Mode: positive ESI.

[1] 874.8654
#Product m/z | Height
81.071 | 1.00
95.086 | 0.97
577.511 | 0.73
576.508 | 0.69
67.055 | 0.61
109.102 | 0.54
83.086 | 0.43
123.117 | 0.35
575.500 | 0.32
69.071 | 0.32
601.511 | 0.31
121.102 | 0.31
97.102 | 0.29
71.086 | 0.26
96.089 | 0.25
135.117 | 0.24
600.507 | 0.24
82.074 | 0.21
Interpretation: Low-mass fragments fit 109.102 C8H13+, 97.102 C7H13+, 95.086 C7H11+, 83.086 C6H11+, 81.071 C6H9+, 71.086 C5H11+, 69.071 C5H9+, 67.055 C5H7+. The spectrum may be mixed. Observed at 19.7 min. CE 27.5.

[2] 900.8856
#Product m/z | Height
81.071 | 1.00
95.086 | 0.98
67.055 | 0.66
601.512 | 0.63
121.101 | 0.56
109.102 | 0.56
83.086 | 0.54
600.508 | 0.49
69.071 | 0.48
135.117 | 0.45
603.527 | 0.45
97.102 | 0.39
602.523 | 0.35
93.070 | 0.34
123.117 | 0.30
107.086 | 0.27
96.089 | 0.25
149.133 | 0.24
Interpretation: Low-mass fragments fit 109.102 C8H13+, 107.086 C8H11+, 97.102 C7H13+, 95.086 C7H11+, 93.070 C7H9+, 83.086 C6H11+, 81.071 C6H9+, 69.071 C5H9+, 67.055 C5H7+. The spectrum may be mixed. Observed at 19.7 min. CE 27.5.

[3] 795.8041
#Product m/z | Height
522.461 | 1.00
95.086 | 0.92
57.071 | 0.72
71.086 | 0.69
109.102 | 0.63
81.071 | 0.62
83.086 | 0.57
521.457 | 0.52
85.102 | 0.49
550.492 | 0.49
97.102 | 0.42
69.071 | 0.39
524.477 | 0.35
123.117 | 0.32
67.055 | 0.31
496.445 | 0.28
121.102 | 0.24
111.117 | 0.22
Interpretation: Low-mass fragments fit 111.117 C8H15+, 109.102 C8H13+, 97.102 C7H13+, 95.086 C7H11+, 85.102 C6H13+, 83.086 C6H11+, 81.071 C6H9+, 71.086 C5H11+, 69.071 C5H9+, 67.055 C5H7+, 57.071 C4H9+. The spectrum may be mixed. Observed at 19.7 min. CE 27.5.

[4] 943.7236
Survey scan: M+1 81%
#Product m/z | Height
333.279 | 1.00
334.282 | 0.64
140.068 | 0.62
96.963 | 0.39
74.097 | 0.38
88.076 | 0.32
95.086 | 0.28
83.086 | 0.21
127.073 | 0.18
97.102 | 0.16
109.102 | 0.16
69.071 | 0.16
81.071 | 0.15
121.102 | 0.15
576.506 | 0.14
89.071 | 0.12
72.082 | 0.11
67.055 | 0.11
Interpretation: Low-mass fragments fit 109.102 C8H13+, 97.102 C7H13+, 95.086 C7H11+, 89.071 C3H9N2O+, 88.076 C4H10NO+, 83.086 C6H11+, 81.071 C6H9+, 74.097 C4H12N+, 72.082 C4H10N+, 69.071 C5H9+, 67.055 C5H7+. Observed at 19.9 min. CE 27.5.

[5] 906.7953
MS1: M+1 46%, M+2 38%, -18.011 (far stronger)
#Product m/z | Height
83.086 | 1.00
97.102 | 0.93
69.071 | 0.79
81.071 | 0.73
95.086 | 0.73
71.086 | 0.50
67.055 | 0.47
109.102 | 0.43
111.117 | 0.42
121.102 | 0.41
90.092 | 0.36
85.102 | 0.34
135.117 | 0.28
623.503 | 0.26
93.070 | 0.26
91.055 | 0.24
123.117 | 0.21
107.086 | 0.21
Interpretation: Best ion formula, uncertain: C59H104NO5+. Another ion of the same compound would help confirm this. Observed at 20.1 min. CE 27.5.
Peaks:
  111.117: C8H15+
  109.102: C8H13+
  107.086: C8H11+
  97.102: C7H13+
  95.086: C7H11+
  93.070: C7H9+
  91.055: C7H7+
  90.092: C4H12NO+
  85.102: C6H13+
  83.086: C6H11+
  81.071: C6H9+
  71.086: C5H11+
  69.071: C5H9+
  67.055: C5H7+

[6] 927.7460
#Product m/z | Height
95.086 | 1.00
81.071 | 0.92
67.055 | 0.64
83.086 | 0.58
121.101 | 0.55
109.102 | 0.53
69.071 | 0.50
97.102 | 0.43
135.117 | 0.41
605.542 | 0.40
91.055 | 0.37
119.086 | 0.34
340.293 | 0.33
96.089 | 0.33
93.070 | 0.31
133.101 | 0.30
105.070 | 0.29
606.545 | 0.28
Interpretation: Best ion formula, uncertain: C59H100NaO6+. The spectrum may be mixed. Observed at 20.2 min. CE 27.5.
Peaks:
  133.101: C10H13+
  119.086: C9H11+
  109.102: C8H13+
  105.070: C8H9+
  97.102: C7H13+
  95.086: C7H11+
  93.070: C7H9+
  91.055: C7H7+
  83.086: C6H11+
  81.071: C6H9+
  69.071: C5H9+
  67.055: C5H7+

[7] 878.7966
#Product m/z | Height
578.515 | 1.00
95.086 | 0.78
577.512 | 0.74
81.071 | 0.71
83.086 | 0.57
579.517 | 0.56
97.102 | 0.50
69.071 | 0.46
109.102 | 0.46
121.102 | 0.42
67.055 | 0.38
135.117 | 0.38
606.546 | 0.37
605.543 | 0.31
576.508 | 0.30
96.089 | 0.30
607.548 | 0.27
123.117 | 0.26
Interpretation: Low-mass fragments fit 109.102 C8H13+, 97.102 C7H13+, 95.086 C7H11+, 83.086 C6H11+, 81.071 C6H9+, 69.071 C5H9+, 67.055 C5H7+. The spectrum may be mixed. Observed at 20.2 min. CE 27.5.

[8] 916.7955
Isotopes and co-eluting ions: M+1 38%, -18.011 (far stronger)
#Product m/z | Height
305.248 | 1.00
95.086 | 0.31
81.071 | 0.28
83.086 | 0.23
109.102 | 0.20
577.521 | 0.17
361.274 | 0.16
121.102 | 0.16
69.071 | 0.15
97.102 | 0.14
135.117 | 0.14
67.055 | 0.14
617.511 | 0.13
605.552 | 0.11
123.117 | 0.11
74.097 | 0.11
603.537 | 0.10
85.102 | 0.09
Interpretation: Low-mass fragments fit 109.102 C8H13+, 97.102 C7H13+, 95.086 C7H11+, 85.102 C6H13+, 83.086 C6H11+, 81.071 C6H9+, 74.097 C4H12N+, 69.071 C5H9+, 67.055 C5H7+. Observed at 20.3 min. CE 27.5.

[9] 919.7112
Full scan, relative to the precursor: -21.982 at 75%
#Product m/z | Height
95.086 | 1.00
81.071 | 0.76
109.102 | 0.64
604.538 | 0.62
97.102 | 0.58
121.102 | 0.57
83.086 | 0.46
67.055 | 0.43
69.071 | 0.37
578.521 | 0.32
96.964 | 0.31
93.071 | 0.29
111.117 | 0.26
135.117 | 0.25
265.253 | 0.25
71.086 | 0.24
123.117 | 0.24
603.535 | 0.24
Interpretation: Low-mass fragments fit 111.117 C8H15+, 109.102 C8H13+, 97.102 C7H13+, 95.086 C7H11+, 93.071 C7H9+, 83.086 C6H11+, 81.071 C6H9+, 71.086 C5H11+, 69.071 C5H9+, 67.055 C5H7+. Observed at 20.3 min. CE 27.5.

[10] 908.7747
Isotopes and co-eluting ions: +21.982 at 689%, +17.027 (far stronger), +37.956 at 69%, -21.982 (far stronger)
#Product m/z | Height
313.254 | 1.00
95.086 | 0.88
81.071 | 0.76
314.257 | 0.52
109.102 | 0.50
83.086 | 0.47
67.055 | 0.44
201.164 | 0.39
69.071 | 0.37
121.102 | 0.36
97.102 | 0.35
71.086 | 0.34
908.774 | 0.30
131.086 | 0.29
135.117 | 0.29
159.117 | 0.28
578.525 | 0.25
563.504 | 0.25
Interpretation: Low-mass fragments fit 159.117 C12H15+, 131.086 C10H11+, 109.102 C8H13+, 97.102 C7H13+, 95.086 C7H11+, 83.086 C6H11+, 81.071 C6H9+, 71.086 C5H11+, 69.071 C5H9+, 67.055 C5H7+. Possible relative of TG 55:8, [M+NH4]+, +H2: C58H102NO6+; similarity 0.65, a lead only. Observed at 20.3 min. CE 27.5.

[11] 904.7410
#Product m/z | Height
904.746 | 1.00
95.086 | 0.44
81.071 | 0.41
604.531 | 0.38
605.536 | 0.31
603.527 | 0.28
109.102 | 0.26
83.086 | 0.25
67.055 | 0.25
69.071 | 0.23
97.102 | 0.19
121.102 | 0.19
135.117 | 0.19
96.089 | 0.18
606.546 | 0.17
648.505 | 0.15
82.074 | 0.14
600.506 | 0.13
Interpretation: Low-mass fragments fit 109.102 C8H13+, 97.102 C7H13+, 95.086 C7H11+, 83.086 C6H11+, 81.071 C6H9+, 69.071 C5H9+, 67.055 C5H7+. The spectrum may be mixed. Observed at 20.4 min. CE 27.5.

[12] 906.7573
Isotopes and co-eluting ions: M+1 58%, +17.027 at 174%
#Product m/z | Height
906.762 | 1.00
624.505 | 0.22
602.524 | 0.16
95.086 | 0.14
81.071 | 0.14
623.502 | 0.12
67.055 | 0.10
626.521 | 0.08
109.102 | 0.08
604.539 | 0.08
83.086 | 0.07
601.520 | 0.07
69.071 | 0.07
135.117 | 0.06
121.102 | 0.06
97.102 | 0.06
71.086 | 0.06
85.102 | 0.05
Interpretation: Best ion formula, uncertain: C56H101NNaO6+. Another ion of the same compound would help confirm this. Observed at 20.4 min. CE 27.5.
Peaks:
  906.762: C56H101NNaO6+ (precursor)
  623.502: C39H68NaO4+
  109.102: C8H13+
  97.102: C7H13+
  95.086: C7H11+
  85.102: C6H13+
  83.086: C6H11+
  81.071: C6H9+
  71.086: C5H11+
  69.071: C5H9+
  67.055: C5H7+

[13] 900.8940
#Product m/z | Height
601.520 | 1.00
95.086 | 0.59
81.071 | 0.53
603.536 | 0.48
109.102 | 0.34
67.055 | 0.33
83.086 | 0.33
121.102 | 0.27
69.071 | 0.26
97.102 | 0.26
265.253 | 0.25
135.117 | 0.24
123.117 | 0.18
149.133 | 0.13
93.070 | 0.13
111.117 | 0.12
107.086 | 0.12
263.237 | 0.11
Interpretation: Low-mass fragments fit 111.117 C8H15+, 109.102 C8H13+, 107.086 C8H11+, 97.102 C7H13+, 95.086 C7H11+, 93.070 C7H9+, 83.086 C6H11+, 81.071 C6H9+, 69.071 C5H9+, 67.055 C5H7+. The spectrum may be mixed. Observed at 20.4 min. CE 27.5.

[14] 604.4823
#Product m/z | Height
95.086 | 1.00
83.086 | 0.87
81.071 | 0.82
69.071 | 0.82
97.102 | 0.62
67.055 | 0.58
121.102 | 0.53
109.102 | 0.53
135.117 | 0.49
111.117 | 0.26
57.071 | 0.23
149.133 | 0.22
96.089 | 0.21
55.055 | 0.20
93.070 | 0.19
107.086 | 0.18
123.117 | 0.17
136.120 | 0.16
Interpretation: Low-mass fragments fit 111.117 C8H15+, 109.102 C8H13+, 107.086 C8H11+, 97.102 C7H13+, 95.086 C7H11+, 93.070 C7H9+, 83.086 C6H11+, 81.071 C6H9+, 69.071 C5H9+, 67.055 C5H7+, 57.071 C4H9+, 55.055 C4H7+. The spectrum may be mixed. Observed at 20.5 min. CE 27.5.

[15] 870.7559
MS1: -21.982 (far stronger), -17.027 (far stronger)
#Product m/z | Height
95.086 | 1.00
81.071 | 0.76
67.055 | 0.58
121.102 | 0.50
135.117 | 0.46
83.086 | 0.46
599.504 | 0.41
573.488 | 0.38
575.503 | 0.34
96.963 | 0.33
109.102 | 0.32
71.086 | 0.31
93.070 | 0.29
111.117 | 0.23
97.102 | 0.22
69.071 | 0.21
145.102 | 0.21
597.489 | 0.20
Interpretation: Best ion formula, uncertain: C53H101NNaO6+. Another ion of the same compound would help confirm this. Observed at 20.5 min. CE 27.5.
Peaks:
  599.504: C37H68NaO4+
  597.489: C37H66NaO4+
  575.503: C35H68NaO4+
  145.102: C11H13+
  111.117: C8H15+
  109.102: C8H13+
  97.102: C7H13+
  95.086: C7H11+
  93.070: C7H9+
  83.086: C6H11+
  81.071: C6H9+
  71.086: C5H11+
  69.071: C5H9+
  67.055: C5H7+

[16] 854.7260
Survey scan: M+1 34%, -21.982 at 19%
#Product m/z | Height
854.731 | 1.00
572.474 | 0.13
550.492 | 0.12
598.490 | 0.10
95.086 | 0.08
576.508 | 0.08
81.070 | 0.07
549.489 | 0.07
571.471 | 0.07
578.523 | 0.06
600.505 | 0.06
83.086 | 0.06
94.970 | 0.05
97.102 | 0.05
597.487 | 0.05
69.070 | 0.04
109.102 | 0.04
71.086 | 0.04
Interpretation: Low-mass fragments fit 109.102 C8H13+, 97.102 C7H13+, 95.086 C7H11+, 83.086 C6H11+, 81.070 C6H9+, 71.086 C5H11+, 69.070 C5H9+. Observed at 20.5 min. CE 27.5.

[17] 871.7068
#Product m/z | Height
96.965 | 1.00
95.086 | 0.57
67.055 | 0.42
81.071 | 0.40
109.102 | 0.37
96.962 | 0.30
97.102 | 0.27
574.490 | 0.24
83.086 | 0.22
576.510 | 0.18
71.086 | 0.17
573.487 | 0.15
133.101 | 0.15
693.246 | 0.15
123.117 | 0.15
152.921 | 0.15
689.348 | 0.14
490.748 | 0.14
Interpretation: Low-mass fragments fit 133.101 C10H13+, 109.102 C8H13+, 97.102 C7H13+, 95.086 C7H11+, 83.086 C6H11+, 81.071 C6H9+, 71.086 C5H11+, 67.055 C5H7+. Observed at 20.5 min. CE 27.5.

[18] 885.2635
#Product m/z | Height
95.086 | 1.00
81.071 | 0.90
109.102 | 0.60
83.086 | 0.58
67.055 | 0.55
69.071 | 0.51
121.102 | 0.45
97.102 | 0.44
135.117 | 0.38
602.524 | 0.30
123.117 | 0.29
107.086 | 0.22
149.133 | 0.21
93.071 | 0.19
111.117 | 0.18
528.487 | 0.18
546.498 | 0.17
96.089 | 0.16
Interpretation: Low-mass fragments fit 111.117 C8H15+, 109.102 C8H13+, 107.086 C8H11+, 97.102 C7H13+, 95.086 C7H11+, 93.071 C7H9+, 83.086 C6H11+, 81.071 C6H9+, 69.071 C5H9+, 67.055 C5H7+. The spectrum may be mixed. Observed at 20.5 min. CE 27.5.

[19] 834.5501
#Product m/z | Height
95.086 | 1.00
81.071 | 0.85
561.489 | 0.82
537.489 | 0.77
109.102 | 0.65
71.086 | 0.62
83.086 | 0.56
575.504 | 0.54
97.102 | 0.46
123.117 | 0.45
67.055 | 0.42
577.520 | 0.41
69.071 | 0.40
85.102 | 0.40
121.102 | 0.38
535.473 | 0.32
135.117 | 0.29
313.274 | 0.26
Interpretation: Low-mass fragments fit 109.102 C8H13+, 97.102 C7H13+, 95.086 C7H11+, 85.102 C6H13+, 83.086 C6H11+, 81.071 C6H9+, 71.086 C5H11+, 69.071 C5H9+, 67.055 C5H7+. The spectrum may be mixed. Observed at 20.5 min. CE 27.5.

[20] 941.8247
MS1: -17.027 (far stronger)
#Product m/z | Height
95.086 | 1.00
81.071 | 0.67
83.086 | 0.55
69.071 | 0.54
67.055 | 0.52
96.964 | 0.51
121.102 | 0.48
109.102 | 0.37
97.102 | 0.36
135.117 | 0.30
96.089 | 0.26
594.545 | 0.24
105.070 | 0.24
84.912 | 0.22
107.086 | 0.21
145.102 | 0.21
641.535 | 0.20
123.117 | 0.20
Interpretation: Low-mass fragments fit 145.102 C11H13+, 109.102 C8H13+, 107.086 C8H11+, 105.070 C8H9+, 97.102 C7H13+, 95.086 C7H11+, 83.086 C6H11+, 81.071 C6H9+, 69.071 C5H9+, 67.055 C5H7+. Observed at 20.5 min. CE 27.5.

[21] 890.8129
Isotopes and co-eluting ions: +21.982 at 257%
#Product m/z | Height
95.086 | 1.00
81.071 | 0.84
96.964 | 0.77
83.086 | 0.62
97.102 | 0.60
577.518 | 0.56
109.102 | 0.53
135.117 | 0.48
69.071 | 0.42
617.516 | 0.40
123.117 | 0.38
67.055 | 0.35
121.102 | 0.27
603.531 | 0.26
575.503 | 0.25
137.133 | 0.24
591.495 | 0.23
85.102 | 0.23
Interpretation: Best ion formula, uncertain: C56H106NO6+. Observed at 20.6 min. CE 27.5.

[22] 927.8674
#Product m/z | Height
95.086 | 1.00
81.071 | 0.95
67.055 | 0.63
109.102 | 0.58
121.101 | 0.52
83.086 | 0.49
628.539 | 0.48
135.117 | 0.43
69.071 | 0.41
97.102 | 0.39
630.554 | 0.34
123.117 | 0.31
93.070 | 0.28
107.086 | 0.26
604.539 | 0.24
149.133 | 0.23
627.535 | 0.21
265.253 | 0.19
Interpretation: Low-mass fragments fit 109.102 C8H13+, 107.086 C8H11+, 97.102 C7H13+, 95.086 C7H11+, 93.070 C7H9+, 83.086 C6H11+, 81.071 C6H9+, 69.071 C5H9+, 67.055 C5H7+. The spectrum may be mixed. Observed at 20.6 min. CE 27.5.

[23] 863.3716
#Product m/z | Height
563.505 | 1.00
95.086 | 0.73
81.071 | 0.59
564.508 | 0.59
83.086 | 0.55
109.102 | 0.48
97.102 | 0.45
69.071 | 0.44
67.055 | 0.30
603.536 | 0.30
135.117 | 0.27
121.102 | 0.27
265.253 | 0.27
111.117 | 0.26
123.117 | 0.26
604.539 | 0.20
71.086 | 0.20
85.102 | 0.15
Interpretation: Low-mass fragments fit 111.117 C8H15+, 109.102 C8H13+, 97.102 C7H13+, 95.086 C7H11+, 85.102 C6H13+, 83.086 C6H11+, 81.071 C6H9+, 71.086 C5H11+, 69.071 C5H9+, 67.055 C5H7+. The spectrum may be mixed. Observed at 20.6 min. CE 27.5.

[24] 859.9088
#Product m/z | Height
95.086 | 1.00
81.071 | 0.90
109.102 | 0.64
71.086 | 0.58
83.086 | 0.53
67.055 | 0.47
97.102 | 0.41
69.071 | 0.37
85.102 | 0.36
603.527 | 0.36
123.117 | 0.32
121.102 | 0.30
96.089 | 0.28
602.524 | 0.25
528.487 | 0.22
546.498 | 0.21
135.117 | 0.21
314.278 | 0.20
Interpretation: Low-mass fragments fit 109.102 C8H13+, 97.102 C7H13+, 95.086 C7H11+, 85.102 C6H13+, 83.086 C6H11+, 81.071 C6H9+, 71.086 C5H11+, 69.071 C5H9+, 67.055 C5H7+. Observed at 20.7 min. CE 27.5.

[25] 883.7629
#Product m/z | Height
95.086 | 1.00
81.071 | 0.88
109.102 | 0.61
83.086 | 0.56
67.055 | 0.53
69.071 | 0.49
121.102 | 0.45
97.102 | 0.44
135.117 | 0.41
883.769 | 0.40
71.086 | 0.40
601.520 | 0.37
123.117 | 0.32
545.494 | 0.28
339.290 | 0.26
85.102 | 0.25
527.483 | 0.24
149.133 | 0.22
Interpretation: Low-mass fragments fit 109.102 C8H13+, 97.102 C7H13+, 95.086 C7H11+, 85.102 C6H13+, 83.086 C6H11+, 81.071 C6H9+, 71.086 C5H11+, 69.071 C5H9+, 67.055 C5H7+. The spectrum may be mixed. Observed at 20.7 min. CE 27.5.

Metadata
Source: Homo sapiens
Mass spectrometer: Thermo Q Exactive Orbitrap
Preparation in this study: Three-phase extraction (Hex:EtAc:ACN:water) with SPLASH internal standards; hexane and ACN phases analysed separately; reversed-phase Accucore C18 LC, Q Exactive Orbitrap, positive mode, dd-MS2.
Extract: hexane phase (neutral lipids)
Material: adipose tissue
Clinical group: healthy
Sample metadata: sample source: Gluteal WAT; extraction phase: HEX
Project: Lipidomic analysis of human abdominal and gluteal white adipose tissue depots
